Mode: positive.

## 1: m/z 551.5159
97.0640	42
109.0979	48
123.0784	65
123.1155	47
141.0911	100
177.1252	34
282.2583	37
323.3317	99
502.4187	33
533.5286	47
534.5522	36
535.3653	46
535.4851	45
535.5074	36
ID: By mass alone: 141.0911 C8H13O2+. Elutes at 19.4 min.

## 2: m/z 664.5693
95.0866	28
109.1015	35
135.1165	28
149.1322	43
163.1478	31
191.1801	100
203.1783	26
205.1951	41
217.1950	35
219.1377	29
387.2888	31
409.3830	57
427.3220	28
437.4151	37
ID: Tentative formulas, best first: C44H74NO3+ (92% of fragment height). Top candidate: [M+NH4]+ of C44H70O3. Under C44H74NO3+: main product ions: 437.4151 C32H53+, 427.3220 C28H43O3+, 409.3830 C30H49+, 387.2888 C25H39O3+, 219.1377 C14H19O2+, 217.1950 C16H25+, 205.1951 C15H25+, 203.1783 C15H23+, 191.1801 C14H23+, 163.1478 C12H19+, 135.1165 C10H15+, 109.1015 C8H13+. Elutes at 19.4 min.

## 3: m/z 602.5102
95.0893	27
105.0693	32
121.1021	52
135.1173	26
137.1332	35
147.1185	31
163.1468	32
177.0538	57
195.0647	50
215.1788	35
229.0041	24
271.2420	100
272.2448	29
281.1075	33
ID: By mass alone: 137.1332 C10H17+, 135.1173 C10H15+, 105.0693 C8H9+. Elutes at 19.4 min.

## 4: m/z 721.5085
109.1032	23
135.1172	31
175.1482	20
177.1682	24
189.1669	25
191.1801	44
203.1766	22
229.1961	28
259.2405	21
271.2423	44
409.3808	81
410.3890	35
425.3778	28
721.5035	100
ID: Ion formula probably C44H70N2O4P+. This ion alone may not settle the call. Elutes at 19.5 min.
Fragment ions: 721.5035 C44H70N2O4P+ (precursor) | 425.3778 C30H49O+ | 409.3808 C30H49+ | 271.2423 C20H31+ | 259.2405 C19H31+ | 229.1961 C17H25+ | 191.1801 C14H23+ | 175.1482 C13H19+ | 135.1172 C10H15+

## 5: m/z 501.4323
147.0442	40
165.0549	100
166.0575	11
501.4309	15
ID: Likely tetracosyl 3-(4-hydroxyphenyl)prop-2-enoate, CCCCCCCCCCCCCCCCCCCCCCCCOC(=O)C=Cc1ccc(O)cc1 or a close isomer (C33H56O3, [M+H]+). Elutes at 19.5 min.
Possible structures for C33H56O3 [M+H]+ (probability): tetracosyl 3-(4-hydroxyphenyl)prop-2-enoate, CCCCCCCCCCCCCCCCCCCCCCCCOC(=O)C=Cc1ccc(O)cc1, p=71% | other, p=29%
Fragment ions: 501.4309 C33H57O3+ (precursor) | 165.0549 C9H9O3+ | 147.0442 C9H7O2+

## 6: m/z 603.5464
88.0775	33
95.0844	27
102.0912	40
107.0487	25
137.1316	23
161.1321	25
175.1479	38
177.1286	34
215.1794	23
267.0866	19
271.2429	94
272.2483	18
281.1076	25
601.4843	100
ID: By mass alone: 161.1321 C12H17+, 137.1316 C10H17+. Elutes at 19.5 min.

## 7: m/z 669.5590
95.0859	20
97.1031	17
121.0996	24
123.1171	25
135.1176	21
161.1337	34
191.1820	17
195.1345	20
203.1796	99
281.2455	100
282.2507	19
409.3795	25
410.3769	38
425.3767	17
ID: By mass alone: 135.1176 C10H15+, 123.1171 C9H15+, 95.0859 C7H11+. Elutes at 19.6 min.

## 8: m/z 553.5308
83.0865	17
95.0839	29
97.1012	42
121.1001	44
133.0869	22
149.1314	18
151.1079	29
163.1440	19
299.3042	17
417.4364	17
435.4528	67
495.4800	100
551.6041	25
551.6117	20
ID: The ion is C34H69N2O3+. This ion alone may not settle the call. Elutes at 19.6 min.

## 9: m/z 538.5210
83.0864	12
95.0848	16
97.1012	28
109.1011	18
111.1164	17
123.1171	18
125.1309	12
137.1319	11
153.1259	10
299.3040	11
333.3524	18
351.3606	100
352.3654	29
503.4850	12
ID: Ion formula probably C34H68NO3+. Elutes at 19.6 min.
Fragment ions: 351.3606 C24H47O+ | 333.3524 C24H45+ | 153.1259 C10H17O+ | 137.1319 C10H17+ | 125.1309 C9H17+ | 123.1171 C9H15+ | 111.1164 C8H15+ | 109.1011 C8H13+ | 97.1012 C7H13+ | 95.0848 C7H11+ | 83.0864 C6H11+

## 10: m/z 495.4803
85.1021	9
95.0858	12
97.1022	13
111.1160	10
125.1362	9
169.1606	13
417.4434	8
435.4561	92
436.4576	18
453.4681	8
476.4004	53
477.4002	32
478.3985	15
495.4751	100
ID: Ion formula probably C32H63O3+. This ion alone may not settle the call. Elutes at 19.6 min.

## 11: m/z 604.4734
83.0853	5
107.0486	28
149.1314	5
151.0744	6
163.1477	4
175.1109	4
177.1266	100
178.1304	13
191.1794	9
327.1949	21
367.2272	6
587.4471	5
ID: Ion formula probably C40H62NO3+. Elutes at 19.6 min.
Fragment ions: 587.4471 C40H59O3+ loss of NH3 | 367.2272 C24H31O3+ | 327.1949 C21H27O3+ | 191.1794 C14H23+ | 177.1266 C12H17O+ | 175.1109 C12H15O+ | 163.1477 C12H19+ | 151.0744 C9H11O2+ | 107.0486 C7H7O+ | 83.0853 C6H11+

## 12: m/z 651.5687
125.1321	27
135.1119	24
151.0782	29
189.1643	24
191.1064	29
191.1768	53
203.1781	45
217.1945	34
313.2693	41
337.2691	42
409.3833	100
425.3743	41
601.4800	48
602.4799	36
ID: The ion is C39H75N2O5+. This ion alone may not settle the call. Elutes at 19.7 min.

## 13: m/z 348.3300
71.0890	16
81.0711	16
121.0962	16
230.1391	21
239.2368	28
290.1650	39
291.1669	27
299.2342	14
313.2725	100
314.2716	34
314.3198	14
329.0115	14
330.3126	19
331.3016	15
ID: Neutral losses: NH3 to 331.3016. By mass alone: 121.0962 C4H13N2O2+. Elutes at 19.7 min.

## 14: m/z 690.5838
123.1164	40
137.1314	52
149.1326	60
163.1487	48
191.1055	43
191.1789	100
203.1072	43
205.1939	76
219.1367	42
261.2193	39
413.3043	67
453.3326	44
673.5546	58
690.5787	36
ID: Likely formula C46H72O3 ([M+NH4]+, ion C46H76NO3+). Class: Prenol lipids. Elutes at 19.7 min.
Possible structures for C46H72O3 [M+NH4]+ (probability): CCCCCC=CCC=CCCCCCCCC(=O)Oc1cc2c(c(C)c1C)OC(C)(CCC=C(C)CCC=C(C)CCC=C(C)C)CC2 (in silico), p=11% | CCCCCC=CCC=CCCCCCCCC(=O)Oc1cc(C)c2c(c1C)CCC(C)(CCC=C(C)CCC=C(C)CCC=C(C)C)O2 (in silico), p=4% | other, p=85%
Fragment ions: 690.5787 C46H76NO3+ (precursor) | 673.5546 C46H73O3+ loss of NH3 | 453.3326 C30H45O3+ | 413.3043 C27H41O3+ | 261.2193 C18H29O+ | 219.1367 C14H19O2+ | 205.1939 C15H25+ | 203.1072 C13H15O2+ | 191.1789 C14H23+ | 191.1055 C12H15O2+ | 163.1487 C12H19+ | 137.1314 C10H17+ | 123.1164 C9H15+

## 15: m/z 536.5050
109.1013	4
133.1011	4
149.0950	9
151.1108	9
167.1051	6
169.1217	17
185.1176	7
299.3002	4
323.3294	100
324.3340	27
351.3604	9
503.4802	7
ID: Tentative formulas, best first: C34H66NO3+ (75% of fragment height). Under C34H66NO3+: fragment formulas: 351.3604 C24H47O+, 323.3294 C22H43O+, 185.1176 C10H17O3+, 169.1217 C10H17O2+, 167.1051 C10H15O2+, 151.1108 C10H15O+, 149.0950 C10H13O+, 133.1011 C10H13+, 109.1013 C8H13+. Elutes at 19.8 min.

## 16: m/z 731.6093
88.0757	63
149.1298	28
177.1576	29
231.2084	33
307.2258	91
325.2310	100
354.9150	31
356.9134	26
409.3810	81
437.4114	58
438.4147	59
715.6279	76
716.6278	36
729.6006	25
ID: Ion formula probably C48H79N2O3+. This ion alone may not settle the call. Elutes at 19.8 min.
Fragment ions: 409.3810 C30H49+ | 307.2258 C19H31O3+ | 231.2084 C17H27+ | 88.0757 C4H10NO+

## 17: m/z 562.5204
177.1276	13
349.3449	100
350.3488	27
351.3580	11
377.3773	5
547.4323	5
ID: Ion formula probably C36H68NO3+. Elutes at 19.8 min.
Fragment ions: 377.3773 C26H49O+ | 349.3449 C24H45O+ | 177.1276 C12H17O+

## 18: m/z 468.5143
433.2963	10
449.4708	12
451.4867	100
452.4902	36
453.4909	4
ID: Likely formula C31H62O ([M+NH4]+, ion C31H66NO+). Elutes at 19.8 min.
Fragment ions: 451.4867 C31H63O+ loss of NH3

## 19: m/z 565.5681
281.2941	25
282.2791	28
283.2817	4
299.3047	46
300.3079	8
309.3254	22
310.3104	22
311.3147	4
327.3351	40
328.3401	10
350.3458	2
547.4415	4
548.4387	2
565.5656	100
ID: Likely N-[2-(hexadecanoylamino)ethyl]octadecanamide, CCCCCCCCCCCCCCCCCC(=O)NCCNC(=O)CCCCCCCCCCCCCCC or a close isomer (C36H72N2O2, [M+H]+). Elutes at 19.9 min.
Possible structures for C36H72N2O2 [M+H]+ (probability): N-[2-(hexadecanoylamino)ethyl]octadecanamide, CCCCCCCCCCCCCCCCCC(=O)NCCNC(=O)CCCCCCCCCCCCCCC, p=70% | other, p=30%
Fragment ions: 565.5656 C36H73N2O2+ (precursor) | 327.3351 C20H43N2O+ | 310.3104 C20H40NO+ | 309.3254 C20H41N2+ | 299.3047 C18H39N2O+ | 282.2791 C18H36NO+ | 281.2941 C18H37N2+

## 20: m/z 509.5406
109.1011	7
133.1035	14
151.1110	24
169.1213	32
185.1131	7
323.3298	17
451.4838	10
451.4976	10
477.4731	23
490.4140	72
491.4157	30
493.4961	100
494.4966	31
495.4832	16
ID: Ion formula probably C33H69N2O+. This ion alone may not settle the call. Some main peaks are unassigned, so the spectrum may be mixed. Elutes at 19.9 min.

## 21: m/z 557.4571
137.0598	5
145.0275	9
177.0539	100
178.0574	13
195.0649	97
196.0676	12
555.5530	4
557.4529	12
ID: Ion formula probably C36H61O4+. Class: Cinnamic acids and derivatives. Elutes at 19.9 min.
Fragment ions: 557.4529 C36H61O4+ (precursor) | 195.0649 C10H11O4+ | 177.0539 C10H9O3+ | 145.0275 C9H5O2+ | 137.0598 C8H9O2+

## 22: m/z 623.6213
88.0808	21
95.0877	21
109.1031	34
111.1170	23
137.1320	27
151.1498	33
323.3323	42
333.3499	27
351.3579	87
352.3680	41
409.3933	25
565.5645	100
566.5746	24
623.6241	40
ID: By mass alone: 137.1320 C10H17+, 111.1170 C8H15+. Elutes at 19.9 min.

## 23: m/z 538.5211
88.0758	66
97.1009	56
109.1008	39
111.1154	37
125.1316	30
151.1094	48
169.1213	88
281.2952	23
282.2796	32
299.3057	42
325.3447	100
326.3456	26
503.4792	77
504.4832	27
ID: Ion formula probably C34H68NO3+. Elutes at 20.0 min.
Fragment ions: 503.4792 C34H63O2+ loss of H2O + NH3 | 325.3447 C22H45O+ | 282.2796 C18H36NO+ | 169.1213 C10H17O2+ | 125.1316 C9H17+ | 111.1154 C8H15+ | 109.1008 C8H13+ | 97.1009 C7H13+ | 88.0758 C4H10NO+

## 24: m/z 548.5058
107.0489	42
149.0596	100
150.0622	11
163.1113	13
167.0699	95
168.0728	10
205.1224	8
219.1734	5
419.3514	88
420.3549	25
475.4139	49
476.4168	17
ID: Likely Irganox 1076, CCCCCCCCCCCCCCCCCCOC(=O)CCc1cc(C(C)(C)C)c(O)c(C(C)(C)C)c1 or a close isomer (C35H62O3, [M+NH4]+). Class: Fatty Acyls. Elutes at 20.0 min.
Possible structures for C35H62O3 [M+NH4]+ (probability): Irganox 1076, CCCCCCCCCCCCCCCCCCOC(=O)CCc1cc(C(C)(C)C)c(O)c(C(C)(C)C)c1, p=72% | octadecyl 3-(2,3-ditert-butyl-4-hydroxyphenyl)propanoate, CCCCCCCCCCCCCCCCCCOC(=O)CCc1ccc(O)c(C(C)(C)C)c1C(C)(C)C, p=5% | other, p=23%
Fragment ions: 475.4139 C31H55O3+ loss of C4H11N | 419.3514 C27H47O3+ | 219.1734 C15H23O+ | 205.1224 C13H17O2+ | 167.0699 C9H11O3+ | 163.1113 C11H15O+ | 149.0596 C9H9O2+ | 107.0489 C7H7O+

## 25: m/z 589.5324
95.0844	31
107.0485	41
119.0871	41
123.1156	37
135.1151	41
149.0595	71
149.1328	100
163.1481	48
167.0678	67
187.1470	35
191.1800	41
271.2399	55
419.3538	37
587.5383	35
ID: By mass alone: 163.1481 C12H19+. Elutes at 20.0 min.

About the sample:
Organism: Euphorbia hirta
Instrument: Maxis II q-TOF
Preparation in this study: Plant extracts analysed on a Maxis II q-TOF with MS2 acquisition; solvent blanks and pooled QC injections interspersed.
Material: stem
Title: Various plant parts
